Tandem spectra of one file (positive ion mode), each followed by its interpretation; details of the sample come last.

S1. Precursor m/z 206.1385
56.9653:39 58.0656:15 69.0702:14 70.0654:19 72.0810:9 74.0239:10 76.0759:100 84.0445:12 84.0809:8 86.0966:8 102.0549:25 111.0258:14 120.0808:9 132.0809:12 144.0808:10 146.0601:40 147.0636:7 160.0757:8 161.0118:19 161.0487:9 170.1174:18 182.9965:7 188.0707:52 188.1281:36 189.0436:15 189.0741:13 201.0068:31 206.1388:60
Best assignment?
[M+H]+ of C9H19NO4; a weak lead is Dexpanthenol, CC(C)(CO)C(O)C(=O)NCCCO or something close to it. tR 1.6 min.
Structure candidates for C9H19NO4 [M+H]+, most likely first: Dexpanthenol, CC(C)(CO)C(O)C(=O)NCCCO (25%); none of these (75%)
Fragment ions: 58.0656 C3H8N+; 69.0702 C5H9+; 70.0654 C4H8N+; 72.0810 C4H10N+; 74.0239 C2H4NO2+; 76.0759 C3H10NO+; 84.0445 C4H6NO+; 84.0809 C5H10N+; 86.0966 C5H12N+; 102.0549 C4H8NO2+; 120.0808 C8H10N+ (CH10O4 lost); 170.1174 C9H16NO2+ (2 H2O lost); 188.1281 C9H18NO3+ (H2O lost); 206.1388 precursor

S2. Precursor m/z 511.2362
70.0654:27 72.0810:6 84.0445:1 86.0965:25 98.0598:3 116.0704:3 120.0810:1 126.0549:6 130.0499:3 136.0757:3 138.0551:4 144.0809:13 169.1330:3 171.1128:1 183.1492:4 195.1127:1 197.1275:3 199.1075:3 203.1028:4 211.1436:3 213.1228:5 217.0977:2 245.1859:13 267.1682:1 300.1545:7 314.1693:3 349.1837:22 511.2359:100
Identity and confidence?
Neutral losses: C6H10O5 to 349.1837. Fragments with one fitting formula: 144.0809 C10H10N+, 138.0551 C7H8NO2+, 136.0757 C8H10NO+, 130.0499 C5H8NO3+, 126.0549 C6H8NO2+, 120.0810 C8H10N+, 116.0704 C5H10NO2+, 86.0965 C5H12N+, 72.0810 C4H10N+, 70.0654 C4H8N+. Commonly read as 86.0965 (leucine or isoleucine immonium), 70.0654 (proline immonium), though other structures fit. tR 1.6 min.

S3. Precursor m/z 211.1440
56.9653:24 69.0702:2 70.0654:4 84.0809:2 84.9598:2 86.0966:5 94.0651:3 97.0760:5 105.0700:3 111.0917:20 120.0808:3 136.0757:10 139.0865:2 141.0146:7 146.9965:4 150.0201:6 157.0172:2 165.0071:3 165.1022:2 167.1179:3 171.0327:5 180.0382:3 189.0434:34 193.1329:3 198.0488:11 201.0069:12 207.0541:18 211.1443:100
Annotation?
The ion is C11H19N2O2+. tR 1.6 min.

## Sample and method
Species: Homo sapiens
MS platform: Q Exactive
Study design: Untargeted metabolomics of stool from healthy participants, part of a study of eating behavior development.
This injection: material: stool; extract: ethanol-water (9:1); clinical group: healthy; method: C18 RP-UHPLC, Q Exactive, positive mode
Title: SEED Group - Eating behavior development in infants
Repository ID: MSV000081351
